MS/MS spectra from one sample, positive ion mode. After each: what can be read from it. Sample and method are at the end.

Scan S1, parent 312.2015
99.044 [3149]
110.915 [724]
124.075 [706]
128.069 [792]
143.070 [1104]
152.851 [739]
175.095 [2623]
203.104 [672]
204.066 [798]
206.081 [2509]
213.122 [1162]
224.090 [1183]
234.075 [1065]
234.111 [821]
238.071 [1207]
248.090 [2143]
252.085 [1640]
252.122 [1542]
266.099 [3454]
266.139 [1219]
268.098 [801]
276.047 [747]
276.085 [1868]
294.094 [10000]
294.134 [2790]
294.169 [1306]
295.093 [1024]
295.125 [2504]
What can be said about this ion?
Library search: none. No formula scored well. Low-mass fragments fit 99.044 C5H7O2+. Retention time: 1.3 min.

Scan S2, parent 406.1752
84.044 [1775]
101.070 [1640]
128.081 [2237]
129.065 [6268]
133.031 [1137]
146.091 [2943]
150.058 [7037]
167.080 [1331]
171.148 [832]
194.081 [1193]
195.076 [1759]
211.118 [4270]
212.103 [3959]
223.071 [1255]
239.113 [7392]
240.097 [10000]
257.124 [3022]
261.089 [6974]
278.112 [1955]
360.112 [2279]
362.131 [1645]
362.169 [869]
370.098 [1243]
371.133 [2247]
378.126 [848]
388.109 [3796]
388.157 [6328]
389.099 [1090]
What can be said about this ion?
[M+H]+ of C15H27N5O6S; a weak lead is Gln-Gln-Met, CSCCC(NC(=O)C(CCC(N)=O)NC(=O)C(N)CCC(N)=O)C(=O)O or something close to it. Likely class: Polypeptides. Retention time: 1.0 min.
Candidates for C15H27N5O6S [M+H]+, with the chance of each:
  Gln-Gln-Met, CSCCC(NC(=O)C(CCC(N)=O)NC(=O)C(N)CCC(N)=O)C(=O)O 0.51
  none of these 0.49

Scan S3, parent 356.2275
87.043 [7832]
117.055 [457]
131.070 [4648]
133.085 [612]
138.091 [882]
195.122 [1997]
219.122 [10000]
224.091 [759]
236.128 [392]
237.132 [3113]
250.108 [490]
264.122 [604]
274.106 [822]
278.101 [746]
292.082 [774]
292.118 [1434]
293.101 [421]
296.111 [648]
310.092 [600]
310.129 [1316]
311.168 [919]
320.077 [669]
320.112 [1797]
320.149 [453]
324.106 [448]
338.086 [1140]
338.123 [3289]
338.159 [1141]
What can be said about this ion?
C15H34NO8+; most likely C15H30O8 as [M+NH4]+. No structure assigned. Retention time: 2.5 min.

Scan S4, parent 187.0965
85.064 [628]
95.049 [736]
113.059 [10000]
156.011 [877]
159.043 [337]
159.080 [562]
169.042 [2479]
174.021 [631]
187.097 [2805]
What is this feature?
Best ion formula, uncertain: C9H15O4+. Retention time: 2.4 min.

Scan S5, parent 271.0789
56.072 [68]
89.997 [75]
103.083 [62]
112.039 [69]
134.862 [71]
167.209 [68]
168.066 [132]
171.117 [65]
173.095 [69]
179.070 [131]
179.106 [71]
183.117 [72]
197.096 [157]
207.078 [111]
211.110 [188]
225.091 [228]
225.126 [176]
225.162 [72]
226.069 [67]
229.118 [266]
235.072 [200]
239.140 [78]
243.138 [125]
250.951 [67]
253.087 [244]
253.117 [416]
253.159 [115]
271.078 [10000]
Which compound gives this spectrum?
Best ion formula, uncertain: C10H16NaO7+. This scan alone may not settle the call. Retention time: 1.6 min.

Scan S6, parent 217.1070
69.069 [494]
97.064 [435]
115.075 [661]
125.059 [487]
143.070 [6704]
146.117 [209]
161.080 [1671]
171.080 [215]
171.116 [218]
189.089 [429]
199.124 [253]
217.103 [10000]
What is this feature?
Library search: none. Ranked ion formulas (unconfirmed): C10H17O5+, score 0.77. The first would be C10H16O5 as [M+H]+. If C10H17O5+: assigned ions: 161.080 C7H13O4+, 143.070 C7H11O3+, 125.059 C7H9O2+, 115.075 C6H11O2+, 97.064 C6H9O+, 69.069 C5H9+. Retention time: 2.9 min.

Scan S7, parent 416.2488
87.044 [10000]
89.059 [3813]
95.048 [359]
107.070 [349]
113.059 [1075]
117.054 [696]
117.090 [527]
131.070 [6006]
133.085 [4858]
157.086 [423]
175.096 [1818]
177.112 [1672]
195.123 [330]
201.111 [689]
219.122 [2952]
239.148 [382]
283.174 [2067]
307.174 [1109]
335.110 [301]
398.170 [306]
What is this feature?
C17H38NO10+; most likely C17H34O10 as [M+NH4]+. No structure assigned. Retention time: 3.1 min.
Candidates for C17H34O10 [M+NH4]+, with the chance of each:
  O=C(O)CCOCCOCCOCCOCCOCCOCCOCCO 0.13
  COC(=O)COCCOCCOCCOCCOCCOCCOCCO 0.04
  none of these 0.83

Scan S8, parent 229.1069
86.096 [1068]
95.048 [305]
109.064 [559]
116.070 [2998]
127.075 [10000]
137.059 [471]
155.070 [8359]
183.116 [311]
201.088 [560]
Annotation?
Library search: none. No formula scored well. Low-mass fragments fit 155.070 C8H11O3+, 127.075 C7H11O2+, 109.064 C7H9O+, 86.096 C5H12N+. Retention time: 2.3 min.

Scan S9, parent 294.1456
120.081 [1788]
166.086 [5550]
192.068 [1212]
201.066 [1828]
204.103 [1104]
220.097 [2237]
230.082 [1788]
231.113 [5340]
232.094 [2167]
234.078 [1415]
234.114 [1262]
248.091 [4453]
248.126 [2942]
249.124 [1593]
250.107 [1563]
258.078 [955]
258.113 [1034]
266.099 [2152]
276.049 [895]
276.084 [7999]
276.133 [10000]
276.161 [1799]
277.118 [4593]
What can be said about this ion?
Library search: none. No formula scored well. Neutral losses: NH3 to 277.118, H2O to 276.133, CH3NO to 249.124. Low-mass fragments fit 166.086 C9H12NO2+. Retention time: 2.1 min.

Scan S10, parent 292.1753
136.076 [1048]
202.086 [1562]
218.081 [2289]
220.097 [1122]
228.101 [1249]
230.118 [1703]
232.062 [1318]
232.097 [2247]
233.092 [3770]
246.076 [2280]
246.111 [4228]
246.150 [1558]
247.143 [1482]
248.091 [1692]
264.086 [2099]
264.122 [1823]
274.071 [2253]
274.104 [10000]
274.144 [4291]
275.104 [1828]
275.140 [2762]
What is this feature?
Best ion formula, uncertain: C13H26NO6+. Another ion of the same compound would help confirm this. Retention time: 2.3 min.

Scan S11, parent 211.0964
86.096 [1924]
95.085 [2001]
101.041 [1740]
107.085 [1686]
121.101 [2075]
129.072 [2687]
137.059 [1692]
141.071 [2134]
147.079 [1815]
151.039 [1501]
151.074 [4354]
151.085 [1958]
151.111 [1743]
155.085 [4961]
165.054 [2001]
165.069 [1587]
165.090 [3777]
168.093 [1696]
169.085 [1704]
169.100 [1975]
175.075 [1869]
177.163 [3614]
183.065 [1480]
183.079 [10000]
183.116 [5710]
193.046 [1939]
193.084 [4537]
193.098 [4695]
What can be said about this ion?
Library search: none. No formula scored well. Neutral losses: 2 H2O to 175.075, CH2O2 to 165.090, C2H6O to 165.054, C2H4O2 to 151.074. Low-mass fragments fit 165.090 C10H13O2+, 151.111 C10H15O+, 147.079 C10H11O+, 121.101 C9H13+, 95.085 C7H11+. Retention time: 2.9 min.

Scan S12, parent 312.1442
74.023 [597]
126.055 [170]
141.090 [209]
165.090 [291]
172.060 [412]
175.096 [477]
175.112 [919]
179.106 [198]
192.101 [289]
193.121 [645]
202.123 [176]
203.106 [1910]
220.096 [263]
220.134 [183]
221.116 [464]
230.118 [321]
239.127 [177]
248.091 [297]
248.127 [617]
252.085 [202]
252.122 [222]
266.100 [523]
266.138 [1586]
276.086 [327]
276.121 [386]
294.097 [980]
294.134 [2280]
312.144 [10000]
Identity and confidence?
C15H22NO6+; most likely C15H21NO6 as [M+H]+. No structure assigned. Retention time: 2.0 min.
Candidates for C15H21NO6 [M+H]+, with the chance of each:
  Domoic acid, CC(=CC=CC(C)C(=O)O)C1CNC(C(=O)O)C1CC(=O)O 0.28
  none of these 0.72

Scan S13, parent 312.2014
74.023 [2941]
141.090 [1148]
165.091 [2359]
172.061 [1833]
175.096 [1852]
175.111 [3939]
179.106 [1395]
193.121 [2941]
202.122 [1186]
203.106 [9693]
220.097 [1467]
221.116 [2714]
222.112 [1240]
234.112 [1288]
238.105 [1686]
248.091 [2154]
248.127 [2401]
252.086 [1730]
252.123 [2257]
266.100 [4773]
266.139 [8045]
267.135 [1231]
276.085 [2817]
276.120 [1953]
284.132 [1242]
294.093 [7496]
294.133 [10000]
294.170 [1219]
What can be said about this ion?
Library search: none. No formula scored well. Low-mass fragments fit 74.023 C2H4NO2+. Retention time: 1.9 min.

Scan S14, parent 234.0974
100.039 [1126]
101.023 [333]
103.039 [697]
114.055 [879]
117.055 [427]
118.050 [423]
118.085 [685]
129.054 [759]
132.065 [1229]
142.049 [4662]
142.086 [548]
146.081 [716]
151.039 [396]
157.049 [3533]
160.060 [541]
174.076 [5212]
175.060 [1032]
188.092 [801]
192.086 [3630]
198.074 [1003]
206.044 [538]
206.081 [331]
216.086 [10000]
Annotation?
Fragment formulas: 216.086 C9H14NO5+, 174.076 C7H12NO4+, 142.049 C6H8NO3+. C9H16NO6+; most likely C9H15NO6 as [M+H]+. No structure assigned. Retention time: 0.9 min.

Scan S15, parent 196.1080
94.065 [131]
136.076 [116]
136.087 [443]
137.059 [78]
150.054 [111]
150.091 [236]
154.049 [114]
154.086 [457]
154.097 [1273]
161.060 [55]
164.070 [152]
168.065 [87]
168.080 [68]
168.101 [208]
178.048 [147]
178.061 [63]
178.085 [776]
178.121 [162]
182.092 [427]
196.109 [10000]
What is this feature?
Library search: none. No formula scored well. Neutral losses: C2H2O to 154.097, C2H4O2 to 136.087. Low-mass fragments fit 168.101 C9H14NO2+, 154.086 C8H12NO2+, 150.091 C9H12NO+, 136.087 C7H10N3+, 94.065 C6H8N+. Retention time: 2.4 min.

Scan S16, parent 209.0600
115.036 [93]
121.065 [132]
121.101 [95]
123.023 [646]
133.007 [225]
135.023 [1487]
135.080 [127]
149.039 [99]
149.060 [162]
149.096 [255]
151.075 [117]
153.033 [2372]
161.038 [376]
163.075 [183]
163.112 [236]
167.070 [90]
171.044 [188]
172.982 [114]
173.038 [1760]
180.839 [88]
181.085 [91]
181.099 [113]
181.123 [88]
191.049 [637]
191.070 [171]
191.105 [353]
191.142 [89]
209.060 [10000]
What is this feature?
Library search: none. No formula scored well. Neutral losses: H2O to 191.049, 2 H2O to 173.038. Low-mass fragments fit 135.080 C9H11O+. Retention time: 0.8 min.

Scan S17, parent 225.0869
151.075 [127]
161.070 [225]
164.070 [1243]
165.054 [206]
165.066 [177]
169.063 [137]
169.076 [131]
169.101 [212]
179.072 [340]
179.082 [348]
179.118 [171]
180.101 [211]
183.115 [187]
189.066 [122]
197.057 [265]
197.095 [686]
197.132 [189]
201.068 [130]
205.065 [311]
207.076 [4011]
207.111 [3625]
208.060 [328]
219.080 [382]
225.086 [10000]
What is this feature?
Best ion formula, uncertain: C10H13N2O4+. Another ion of the same compound would help confirm this. Retention time: 2.7 min.

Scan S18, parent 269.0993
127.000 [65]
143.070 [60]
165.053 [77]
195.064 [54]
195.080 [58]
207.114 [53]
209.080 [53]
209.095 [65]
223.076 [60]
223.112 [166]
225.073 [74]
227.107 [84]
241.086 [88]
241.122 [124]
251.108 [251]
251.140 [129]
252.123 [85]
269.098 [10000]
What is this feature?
The ion is C11H18NaO6+. This scan alone may not settle the call. Retention time: 2.6 min.

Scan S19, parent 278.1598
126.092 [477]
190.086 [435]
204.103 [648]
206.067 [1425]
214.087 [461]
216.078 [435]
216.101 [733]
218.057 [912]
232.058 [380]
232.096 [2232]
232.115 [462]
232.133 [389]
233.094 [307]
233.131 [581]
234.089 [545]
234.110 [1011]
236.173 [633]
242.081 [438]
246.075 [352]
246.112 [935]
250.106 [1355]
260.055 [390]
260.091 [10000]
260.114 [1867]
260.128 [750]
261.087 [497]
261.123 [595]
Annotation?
Best ion formula, uncertain: C12H24NO6+. Another ion of the same compound would help confirm this. Retention time: 1.9 min.

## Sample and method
Source given for the study: environmental samples
Acquired on: LTQ Orbitrap Elite
Sample: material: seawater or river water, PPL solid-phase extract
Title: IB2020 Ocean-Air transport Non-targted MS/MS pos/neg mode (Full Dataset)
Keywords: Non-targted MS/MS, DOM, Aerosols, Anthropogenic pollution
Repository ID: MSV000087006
